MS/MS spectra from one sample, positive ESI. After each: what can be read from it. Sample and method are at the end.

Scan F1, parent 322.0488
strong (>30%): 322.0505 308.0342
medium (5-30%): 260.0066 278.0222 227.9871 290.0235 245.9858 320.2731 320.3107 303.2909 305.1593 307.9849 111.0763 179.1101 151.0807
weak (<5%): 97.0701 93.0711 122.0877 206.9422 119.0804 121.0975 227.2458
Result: Mass differences fit CH4O to 290.0235. Low-mass fragments fit 119.0804 C4H11N2O2+, 93.0711 C7H9+. Observed at 48 s.

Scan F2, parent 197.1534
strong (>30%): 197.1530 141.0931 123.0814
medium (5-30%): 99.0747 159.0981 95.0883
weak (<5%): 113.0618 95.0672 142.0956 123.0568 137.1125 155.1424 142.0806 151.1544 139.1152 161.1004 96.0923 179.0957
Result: Ion formula probably C12H21O2+. This scan alone may not settle the call. Observed at 49 s.

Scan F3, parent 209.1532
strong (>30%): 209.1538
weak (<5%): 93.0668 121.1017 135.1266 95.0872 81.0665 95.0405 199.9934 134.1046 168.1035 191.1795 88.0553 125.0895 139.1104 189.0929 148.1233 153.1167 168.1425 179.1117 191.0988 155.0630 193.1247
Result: Low-mass fragments fit 121.1017 C9H13+, 95.0872 C7H11+. Observed at 49 s.

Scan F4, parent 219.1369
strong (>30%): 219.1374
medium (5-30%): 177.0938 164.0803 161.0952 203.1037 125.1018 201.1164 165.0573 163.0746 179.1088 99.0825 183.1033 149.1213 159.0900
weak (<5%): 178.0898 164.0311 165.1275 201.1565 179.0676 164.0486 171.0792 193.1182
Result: Ion formula probably C12H20NaO2+. This ion alone may not settle the call. Observed at 49 s.

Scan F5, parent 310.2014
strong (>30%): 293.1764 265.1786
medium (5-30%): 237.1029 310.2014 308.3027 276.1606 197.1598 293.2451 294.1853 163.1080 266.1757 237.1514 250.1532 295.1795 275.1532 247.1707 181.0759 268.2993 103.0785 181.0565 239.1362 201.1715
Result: Ion formula probably C17H28NO4+. (p = 0.81). Observed at 49 s.
Peak assignments: 247.1707 C16H23O2+ (loss of CH5NO2); 265.1786 C16H25O3+ (loss of CH3NO); 266.1757 C15H24NO3+ (loss of C2H4O); 276.1606 C16H22NO3+ (loss of CH6O); 293.1764 C17H25O4+ (loss of NH3); 310.2014 C17H28NO4+ (precursor)

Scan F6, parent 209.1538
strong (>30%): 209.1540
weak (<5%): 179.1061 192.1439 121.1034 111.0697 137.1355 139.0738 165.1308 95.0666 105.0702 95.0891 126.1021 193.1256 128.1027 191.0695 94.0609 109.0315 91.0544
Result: Ion formula probably C13H21O2+. This spectrum alone may not be enough to confirm it. Observed at 50 s.

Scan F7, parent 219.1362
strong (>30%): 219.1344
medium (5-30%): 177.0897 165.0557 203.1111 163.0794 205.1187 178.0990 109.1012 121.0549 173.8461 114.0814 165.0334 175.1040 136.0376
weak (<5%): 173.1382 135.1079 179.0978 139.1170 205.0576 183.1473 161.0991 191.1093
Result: Ion formula probably C12H20NaO2+. This ion alone may not settle the call. Observed at 51 s.

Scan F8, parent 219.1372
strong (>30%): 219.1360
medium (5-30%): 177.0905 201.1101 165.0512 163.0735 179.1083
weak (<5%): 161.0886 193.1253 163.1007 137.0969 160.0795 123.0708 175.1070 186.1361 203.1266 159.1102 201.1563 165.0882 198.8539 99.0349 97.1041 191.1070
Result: Mass differences fit C2H4 to 191.1070, C3H6 to 177.0905. Observed at 51 s.

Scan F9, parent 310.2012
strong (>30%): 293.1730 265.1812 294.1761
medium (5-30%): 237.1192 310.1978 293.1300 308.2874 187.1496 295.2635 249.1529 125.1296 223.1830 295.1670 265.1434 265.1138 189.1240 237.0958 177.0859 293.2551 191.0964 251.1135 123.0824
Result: Ion formula probably C17H28NO4+. (p = 0.80). Observed at 51 s.
Peak assignments: 187.1496 C14H19+; 265.1434 C15H21O4+ (loss of C2H7N); 265.1812 C16H25O3+ (loss of CH3NO); 293.1730 C17H25O4+ (loss of NH3); 310.1978 C17H28NO4+ (precursor)

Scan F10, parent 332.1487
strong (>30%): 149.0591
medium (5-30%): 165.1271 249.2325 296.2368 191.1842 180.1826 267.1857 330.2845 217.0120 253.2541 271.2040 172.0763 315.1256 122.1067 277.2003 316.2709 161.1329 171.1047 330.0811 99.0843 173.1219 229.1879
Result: Ion formula probably C18H22NO5+. (p = 0.62). Observed at 52 s.
Peak assignments: 149.0591 C9H9O2+; 161.1329 C12H17+; 165.1271 C11H17O+; 172.0763 C11H10NO+; 315.1256 C18H19O5+ (loss of NH3)

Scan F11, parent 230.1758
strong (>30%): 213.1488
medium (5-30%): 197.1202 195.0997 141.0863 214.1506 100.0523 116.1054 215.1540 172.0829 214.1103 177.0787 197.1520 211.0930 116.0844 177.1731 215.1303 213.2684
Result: Ion formula probably C12H24NO3+. This scan alone may not settle the call. Observed at 52 s.

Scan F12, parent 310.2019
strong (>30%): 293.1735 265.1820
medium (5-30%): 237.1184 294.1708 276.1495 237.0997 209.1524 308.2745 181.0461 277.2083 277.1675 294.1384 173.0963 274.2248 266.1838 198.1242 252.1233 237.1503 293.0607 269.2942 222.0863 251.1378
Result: Ion formula probably C17H28NO4+. (p = 0.54). Observed at 53 s.
Peak assignments: 209.1524 C13H21O2+; 237.1503 C14H21O3+ (loss of C3H7NO); 252.1233 C13H18NO4+ (loss of C4H10); 265.1820 C16H25O3+ (loss of CH3NO); 293.1735 C17H25O4+ (loss of NH3); 294.1708 C16H24NO4+ (loss of CH4)

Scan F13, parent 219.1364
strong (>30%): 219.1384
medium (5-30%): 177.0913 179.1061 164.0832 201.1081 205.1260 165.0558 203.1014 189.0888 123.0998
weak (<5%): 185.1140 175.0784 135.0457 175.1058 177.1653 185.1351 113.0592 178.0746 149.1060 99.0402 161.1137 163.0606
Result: Ion formula probably C14H19O2+. This spectrum alone may not be enough to confirm it. Observed at 54 s.

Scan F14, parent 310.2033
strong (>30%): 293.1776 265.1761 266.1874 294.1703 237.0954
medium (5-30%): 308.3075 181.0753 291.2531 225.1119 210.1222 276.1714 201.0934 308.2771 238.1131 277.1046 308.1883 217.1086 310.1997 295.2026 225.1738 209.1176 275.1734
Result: Ion formula probably C17H28NO4+. This scan alone may not settle the call. (p = 0.78). Observed at 54 s.
Peak assignments: 209.1176 C12H17O3+; 225.1119 C12H17O4+ (loss of C5H11N); 293.1776 C17H25O4+ (loss of NH3); 294.1703 C16H24NO4+ (loss of CH4); 310.1997 C17H28NO4+ (precursor)

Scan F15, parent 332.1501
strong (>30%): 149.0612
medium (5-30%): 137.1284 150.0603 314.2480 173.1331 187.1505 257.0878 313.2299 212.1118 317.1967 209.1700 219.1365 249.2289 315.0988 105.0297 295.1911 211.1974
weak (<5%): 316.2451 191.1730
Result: Composition C18H22NO5+; not identified further. This scan alone may not settle the call. (p = 0.96). Observed at 54 s.
Peak assignments: 149.0612 C9H9O2+; 173.1331 C13H17+; 219.1365 C14H19O2+
Possible structures for C18H18O5 [M+NH4]+ (probability): Diethylene glycol dibenzoate, O=C(OCCOCCOC(=O)c1ccccc1)c1ccccc1: 30%; other: 70%

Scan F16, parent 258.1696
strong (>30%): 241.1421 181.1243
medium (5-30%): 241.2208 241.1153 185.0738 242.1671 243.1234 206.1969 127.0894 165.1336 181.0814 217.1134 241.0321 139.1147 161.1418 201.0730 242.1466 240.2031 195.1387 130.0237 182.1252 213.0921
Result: Ion formula probably C13H24NO4+. (p = 0.66). Observed at 54 s.
Peak assignments: 181.1243 C11H17O2+ (loss of C2H7NO2); 195.1387 C12H19O2+ (loss of CH5NO2); 241.1421 C13H21O4+ (loss of NH3)

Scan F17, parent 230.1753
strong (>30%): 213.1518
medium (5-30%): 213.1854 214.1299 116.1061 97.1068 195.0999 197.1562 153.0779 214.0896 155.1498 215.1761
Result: Ion formula probably C12H24NO3+. This scan alone may not settle the call. Observed at 55 s.

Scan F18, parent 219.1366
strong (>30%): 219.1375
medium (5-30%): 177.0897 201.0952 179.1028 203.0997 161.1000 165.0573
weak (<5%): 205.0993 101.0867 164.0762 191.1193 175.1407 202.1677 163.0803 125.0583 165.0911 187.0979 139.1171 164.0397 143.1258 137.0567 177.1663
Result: Mass differences fit C3H6 to 177.0897. Observed at 55 s.

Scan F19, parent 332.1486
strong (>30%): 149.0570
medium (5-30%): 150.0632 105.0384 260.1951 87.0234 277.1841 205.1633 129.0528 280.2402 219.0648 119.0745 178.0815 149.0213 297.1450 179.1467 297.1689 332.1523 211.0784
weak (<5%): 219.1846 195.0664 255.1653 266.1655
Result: Ion formula probably C18H22NO5+. This scan alone may not settle the call. Much of the strong signal is not assigned to this ion. Observed at 56 s.

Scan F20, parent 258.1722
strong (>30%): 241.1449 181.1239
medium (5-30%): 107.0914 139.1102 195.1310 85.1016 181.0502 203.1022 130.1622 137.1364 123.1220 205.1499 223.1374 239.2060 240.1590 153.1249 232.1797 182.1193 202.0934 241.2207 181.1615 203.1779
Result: Mass differences fit NH3 to 241.1449, H2O + NH3 to 223.1374. Low-mass fragments fit 85.1016 C6H13+. Observed at 56 s.

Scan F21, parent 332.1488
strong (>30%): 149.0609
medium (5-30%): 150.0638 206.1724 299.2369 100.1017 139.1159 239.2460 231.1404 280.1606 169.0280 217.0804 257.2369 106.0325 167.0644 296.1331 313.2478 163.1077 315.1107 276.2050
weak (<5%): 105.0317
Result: C18H22NO5+; most likely C18H18O5 as [M+NH4]+. No structure assigned. This scan alone may not settle the call. (p = 0.71). Observed at 57 s.
Peak assignments: 149.0609 C9H9O2+; 231.1404 C15H19O2+
Possible structures for C18H18O5 [M+NH4]+ (probability): Diethylene glycol dibenzoate, O=C(OCCOCCOC(=O)c1ccccc1)c1ccccc1: 32%; other: 68%

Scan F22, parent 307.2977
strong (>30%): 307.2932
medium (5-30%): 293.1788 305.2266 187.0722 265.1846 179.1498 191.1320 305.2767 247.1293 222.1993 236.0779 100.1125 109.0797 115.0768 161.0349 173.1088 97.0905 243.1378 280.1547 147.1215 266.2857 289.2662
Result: Low-mass fragments fit 100.1125 C6H14N+. Observed at 57 s.

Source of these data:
Organism: Homo sapiens
MS platform: maXis
Extract: 80% methanol
Material: skin swab
Treatment: decomposition of donor body outdoors
Clinical group: deceased
Method: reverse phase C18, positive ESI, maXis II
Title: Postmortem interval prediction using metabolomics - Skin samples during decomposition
